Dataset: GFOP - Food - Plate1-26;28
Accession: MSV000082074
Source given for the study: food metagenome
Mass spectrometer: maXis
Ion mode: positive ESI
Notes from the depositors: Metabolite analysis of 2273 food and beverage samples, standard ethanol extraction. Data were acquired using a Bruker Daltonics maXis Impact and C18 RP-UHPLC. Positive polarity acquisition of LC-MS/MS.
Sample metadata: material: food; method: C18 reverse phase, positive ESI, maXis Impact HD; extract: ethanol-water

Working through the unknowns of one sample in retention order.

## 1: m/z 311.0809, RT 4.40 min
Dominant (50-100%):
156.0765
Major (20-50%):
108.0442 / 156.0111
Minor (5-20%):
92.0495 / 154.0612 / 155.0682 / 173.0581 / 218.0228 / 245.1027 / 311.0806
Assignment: [M+H]+ of C12H14N4O4S, probably Sulfadimethoxine, COc1cc(NS(=O)(=O)c2ccc(N)cc2)nc(OC)n1. Class: Benzene and substituted derivatives.
Ranked candidates for C12H14N4O4S [M+H]+: 79% Sulfadimethoxine, COc1cc(NS(=O)(=O)c2ccc(N)cc2)nc(OC)n1; 9% sulphamoprine, COc1cc(OC)nc(NS(=O)(=O)c2ccc(N)cc2)n1; 5% Sulfadoxine, COc1ncnc(NS(=O)(=O)c2ccc(N)cc2)c1OC; 7% none of these
Fragment ions: 92.0495: C6H6N+ from *c1ccc(N)cc1; 108.0442: C6H6NO+; 154.0612: C6H8N3O2+ from *Nc1cc(OC)nc(OC)n1; 156.0111: C6H6NO2S+ from *S(=O)(=O)c1ccc(N)cc1; 156.0765: C6H10N3O2+ from *Nc1cc(OC)nc(OC)n1; 218.0228: C6H8N3O4S+ from *S(=O)(=O)Nc1cc(OC)nc(OC)n1; 245.1027: C12H13N4O2+ loss of H2O2S; 311.0806: C12H15N4O4S+ (precursor)

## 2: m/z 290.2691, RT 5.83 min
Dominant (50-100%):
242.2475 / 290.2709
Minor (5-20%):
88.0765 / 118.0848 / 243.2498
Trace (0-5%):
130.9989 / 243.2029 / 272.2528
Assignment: C16H36NO3+; most likely C16H35NO3 as [M+H]+. No structure assigned.
Ranked candidates for C16H35NO3 [M+H]+: 46% N,N-bis(2-hydroxyethyl)dodecan-1-amine oxide, CCCCCCCCCCCC[N+]([O-])(CCO)CCO; 54% none of these
Fragment ions: 88.0765: C4H10NO+; 242.2475: C15H32NO+ loss of CH4O2; 290.2709: C16H36NO3+ (precursor)

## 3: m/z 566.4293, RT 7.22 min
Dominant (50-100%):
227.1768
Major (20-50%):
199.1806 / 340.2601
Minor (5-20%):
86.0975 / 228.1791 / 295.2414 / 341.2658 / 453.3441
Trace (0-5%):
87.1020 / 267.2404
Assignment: [M+H]+ of C30H55N5O5; a weak lead is Viscumamide, CCC(C)C1NC(=O)C(CC(C)C)NC(=O)C(C(C)CC)NC(=O)C(CC(C)C)NC(=O)C(CC(C)C)NC1=O or something close to it.
Ranked candidates for C30H55N5O5 [M+H]+: 19% CC(C)CC1NC(=O)C(CC(C)C)NC(=O)C(CC(C)C)NC(=O)C(CC(C)C)NC(=O)C(CC(C)C)NC1=O; 13% Viscumamide, CCC(C)C1NC(=O)C(CC(C)C)NC(=O)C(C(C)CC)NC(=O)C(CC(C)C)NC(=O)C(CC(C)C)NC1=O; 7% Clavatustide C, CCC(C)C1NC(=O)C(CC(C)C)NC(=O)C(CC(C)C)NC(=O)C(CC(C)C)NC(=O)C(C(C)CC)NC1=O; 7% Cyclo-(L-Ile-Leu-Leu-Leu-Leu), CCC(C)C1NC(=O)C(CC(C)C)NC(=O)C(CC(C)C)NC(=O)C(CC(C)C)NC(=O)C(CC(C)C)NC1=O; 54% none of these
Fragment ions: 86.0975: C5H12N+; 199.1806: C11H23N2O+; 227.1768: C12H23N2O2+; 295.2414: C22H31+; 340.2601: C18H34N3O3+; 453.3441: C24H45N4O4+

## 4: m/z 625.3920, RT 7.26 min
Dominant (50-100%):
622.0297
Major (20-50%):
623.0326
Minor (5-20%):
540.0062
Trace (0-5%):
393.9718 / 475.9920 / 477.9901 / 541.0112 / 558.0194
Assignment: Ion formula C32H58NaO10+; adduct and structure open. Another ion of the same compound would help confirm this. Some main peaks are unassigned, so the spectrum may be mixed.

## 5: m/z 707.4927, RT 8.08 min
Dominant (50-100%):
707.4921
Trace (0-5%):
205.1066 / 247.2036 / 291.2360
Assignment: Best ion formula, uncertain: C35H72NaO12+. Another ion of the same compound would help confirm this.
Fragment ions: 205.1066: C9H17O5+; 707.4921: C35H72NaO12+ (precursor)

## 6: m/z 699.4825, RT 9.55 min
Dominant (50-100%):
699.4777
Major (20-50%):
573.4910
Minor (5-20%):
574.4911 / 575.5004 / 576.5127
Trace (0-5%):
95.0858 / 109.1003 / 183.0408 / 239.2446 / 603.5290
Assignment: Low-mass fragments fit 95.0858 C7H11+.

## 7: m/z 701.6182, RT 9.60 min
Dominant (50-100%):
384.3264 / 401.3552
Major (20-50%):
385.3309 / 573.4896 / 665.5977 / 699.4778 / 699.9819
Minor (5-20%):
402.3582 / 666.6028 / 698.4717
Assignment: Best ion formula, uncertain: C44H81N2O4+.
Ranked candidates for C44H80N2O4 [M+H]+: 14% CCCCCCC(O)CCCCCCCCCCC(=O)NCc1cccc(CNC(=O)CCCCCCCCCCC(O)CCCCCC)c1; 8% CCCCCCC(O)CCCCCCCCCCC(=O)NCc1ccc(CNC(=O)CCCCCCCCCCC(O)CCCCCC)cc1; 78% none of these
Fragment ions: 384.3264: C26H42NO+; 401.3552: C26H45N2O+; 573.4896: C37H65O4+; 665.5977: C44H77N2O2+ loss of 2 H2O

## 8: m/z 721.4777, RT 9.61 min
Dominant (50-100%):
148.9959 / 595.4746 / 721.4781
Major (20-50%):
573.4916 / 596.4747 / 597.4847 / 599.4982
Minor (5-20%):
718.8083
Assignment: Ion formula C39H71NaO8P+; adduct and structure open. Another ion of the same compound would help confirm this.
